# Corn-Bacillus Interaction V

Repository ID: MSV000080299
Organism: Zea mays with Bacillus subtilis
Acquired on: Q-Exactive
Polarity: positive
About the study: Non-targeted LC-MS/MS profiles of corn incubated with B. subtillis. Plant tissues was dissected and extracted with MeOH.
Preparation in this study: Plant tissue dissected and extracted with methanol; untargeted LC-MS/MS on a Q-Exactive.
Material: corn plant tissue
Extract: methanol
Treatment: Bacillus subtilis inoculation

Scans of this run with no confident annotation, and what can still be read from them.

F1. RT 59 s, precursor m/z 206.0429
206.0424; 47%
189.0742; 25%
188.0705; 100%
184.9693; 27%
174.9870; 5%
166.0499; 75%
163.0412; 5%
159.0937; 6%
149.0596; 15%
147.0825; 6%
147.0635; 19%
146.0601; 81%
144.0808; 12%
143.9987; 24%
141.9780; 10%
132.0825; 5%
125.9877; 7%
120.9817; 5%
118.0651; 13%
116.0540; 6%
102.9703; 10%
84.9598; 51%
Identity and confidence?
Ion formula probably C8H9NNaO4+. This ion alone may not settle the call. Much of the strong signal is not assigned to this ion.

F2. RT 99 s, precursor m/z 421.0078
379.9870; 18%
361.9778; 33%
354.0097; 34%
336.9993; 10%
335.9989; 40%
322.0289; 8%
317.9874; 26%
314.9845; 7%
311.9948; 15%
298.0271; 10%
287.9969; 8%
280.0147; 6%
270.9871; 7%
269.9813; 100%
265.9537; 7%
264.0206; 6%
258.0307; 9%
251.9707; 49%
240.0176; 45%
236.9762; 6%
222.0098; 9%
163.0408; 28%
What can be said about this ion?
Ranked ion formulas (unconfirmed): C18H8F3N2O5S+ 0.85. The first would be C18H7F3N2O5S as [M+H]+.

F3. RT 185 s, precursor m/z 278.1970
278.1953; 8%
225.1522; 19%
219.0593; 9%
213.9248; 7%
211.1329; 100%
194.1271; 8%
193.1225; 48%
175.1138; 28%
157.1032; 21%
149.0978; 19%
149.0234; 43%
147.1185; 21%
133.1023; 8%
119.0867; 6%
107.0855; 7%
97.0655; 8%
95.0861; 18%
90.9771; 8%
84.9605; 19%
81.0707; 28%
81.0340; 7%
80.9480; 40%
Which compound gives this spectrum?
Ion formula probably C13H28NO5+. This ion alone may not settle the call.

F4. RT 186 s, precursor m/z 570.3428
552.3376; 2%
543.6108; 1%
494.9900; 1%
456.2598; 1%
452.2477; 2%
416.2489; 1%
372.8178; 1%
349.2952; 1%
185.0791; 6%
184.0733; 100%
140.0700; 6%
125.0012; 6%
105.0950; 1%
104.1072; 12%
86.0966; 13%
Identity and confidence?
Tentatively the lipid LPC 18:1;O3 (C26H52NO10P, [M+H]+).
Peak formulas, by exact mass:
86.0966 = C5H12N+
104.1072 = C5H14NO+
140.0700 = C7H10NO2+
184.0733 = C5H15NO4P+

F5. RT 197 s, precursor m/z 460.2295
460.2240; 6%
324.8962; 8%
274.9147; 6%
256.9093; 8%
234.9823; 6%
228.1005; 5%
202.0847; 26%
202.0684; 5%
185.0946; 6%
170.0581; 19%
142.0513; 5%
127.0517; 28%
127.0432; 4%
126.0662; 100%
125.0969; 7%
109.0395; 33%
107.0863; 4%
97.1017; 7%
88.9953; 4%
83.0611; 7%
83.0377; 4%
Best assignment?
Small ions: 125.0969 C8H13O+, 109.0395 C5H5N2O+, 97.1017 C7H13+, 83.0611 C4H7N2+.

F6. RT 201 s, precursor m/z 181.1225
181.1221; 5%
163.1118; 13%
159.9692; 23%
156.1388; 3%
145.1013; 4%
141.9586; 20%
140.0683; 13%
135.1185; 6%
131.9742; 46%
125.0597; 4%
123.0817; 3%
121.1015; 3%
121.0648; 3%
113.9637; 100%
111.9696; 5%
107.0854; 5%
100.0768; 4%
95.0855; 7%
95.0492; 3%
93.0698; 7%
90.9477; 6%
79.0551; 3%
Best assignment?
Composition C11H17O2+; not identified further. This ion alone may not settle the call. Much of the strong signal is not assigned to this ion.

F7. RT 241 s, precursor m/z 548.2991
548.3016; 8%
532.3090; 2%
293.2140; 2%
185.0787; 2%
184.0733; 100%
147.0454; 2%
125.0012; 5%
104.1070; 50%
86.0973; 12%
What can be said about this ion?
Small ions: 104.1070 C5H14NO+, 86.0973 C5H12N+.

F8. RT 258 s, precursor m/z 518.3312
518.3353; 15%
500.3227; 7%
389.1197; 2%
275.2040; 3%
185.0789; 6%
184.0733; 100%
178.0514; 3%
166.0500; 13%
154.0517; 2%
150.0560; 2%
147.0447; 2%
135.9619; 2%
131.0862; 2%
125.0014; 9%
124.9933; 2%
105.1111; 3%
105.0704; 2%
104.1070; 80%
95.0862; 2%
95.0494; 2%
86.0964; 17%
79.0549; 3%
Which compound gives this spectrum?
Small ions: 104.1070 C5H14NO+, 86.0964 C5H12N+.

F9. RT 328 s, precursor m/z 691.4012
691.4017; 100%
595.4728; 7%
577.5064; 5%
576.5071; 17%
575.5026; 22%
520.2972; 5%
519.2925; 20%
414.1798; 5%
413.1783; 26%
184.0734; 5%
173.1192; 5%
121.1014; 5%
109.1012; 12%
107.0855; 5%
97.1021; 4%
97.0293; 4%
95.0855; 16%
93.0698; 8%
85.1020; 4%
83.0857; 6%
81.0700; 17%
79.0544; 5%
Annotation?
Likely formula C36H60O11 ([M+Na]+, ion C36H60NaO11+).
Peak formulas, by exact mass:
79.0544 = C6H7+
81.0700 = C6H9+
83.0857 = C6H11+
85.1020 = C6H13+
93.0698 = C7H9+
95.0855 = C7H11+
97.0293 = C5H5O2+
97.1021 = C7H13+
107.0855 = C8H11+
109.1012 = C8H13+
121.1014 = C9H13+
184.0734 = C9H12O4+•
691.4017 = C36H60NaO11+ (precursor)

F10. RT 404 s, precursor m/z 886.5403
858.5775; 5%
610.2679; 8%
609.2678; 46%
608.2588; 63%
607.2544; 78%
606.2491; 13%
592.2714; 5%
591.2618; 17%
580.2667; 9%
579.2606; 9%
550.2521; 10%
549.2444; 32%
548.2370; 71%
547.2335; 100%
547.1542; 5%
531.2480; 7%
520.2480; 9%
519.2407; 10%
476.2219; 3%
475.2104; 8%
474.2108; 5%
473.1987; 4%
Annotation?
Ion formula probably C55H72N3O7+. This ion alone may not settle the call.
Peak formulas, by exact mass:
475.2104 = C29H31O6+
520.2480 = C34H34NO4+
531.2480 = C31H35N2O6+
548.2370 = C30H34N3O7+
549.2444 = C30H35N3O7+•
550.2521 = C30H36N3O7+
580.2667 = C36H38NO6+
591.2618 = C37H37NO6+•
592.2714 = C37H38NO6+
606.2491 = C37H36NO7+
607.2544 = C37H37NO7+•

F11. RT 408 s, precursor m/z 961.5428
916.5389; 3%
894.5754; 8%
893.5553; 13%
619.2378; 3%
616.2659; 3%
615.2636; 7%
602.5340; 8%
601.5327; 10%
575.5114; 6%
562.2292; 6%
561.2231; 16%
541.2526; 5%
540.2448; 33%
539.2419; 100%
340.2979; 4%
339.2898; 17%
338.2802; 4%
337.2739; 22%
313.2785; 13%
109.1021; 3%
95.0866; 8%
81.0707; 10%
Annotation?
Small ions: 95.0866 C7H11+, 81.0707 C6H9+.
